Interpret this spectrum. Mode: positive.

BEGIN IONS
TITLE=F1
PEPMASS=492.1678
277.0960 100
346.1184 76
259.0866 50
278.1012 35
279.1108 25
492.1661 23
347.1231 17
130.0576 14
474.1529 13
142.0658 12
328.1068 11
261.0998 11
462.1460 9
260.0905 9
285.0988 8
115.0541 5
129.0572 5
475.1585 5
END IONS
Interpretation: Mass differences fit H2O to 474.1529. Small ions: 115.0541 C9H7+. Retention time: 12.8 min.

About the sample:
Species: Streptomyces
Mass spectrometer: micrOTOF-Q II
Preparation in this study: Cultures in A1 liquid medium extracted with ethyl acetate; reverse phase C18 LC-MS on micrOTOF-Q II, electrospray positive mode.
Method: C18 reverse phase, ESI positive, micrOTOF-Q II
Material: bacterial culture extract
Extract: ethyl acetate
Medium: A1 liquid medium
Insecticidal activity class: C
Setting: deep sea
Title: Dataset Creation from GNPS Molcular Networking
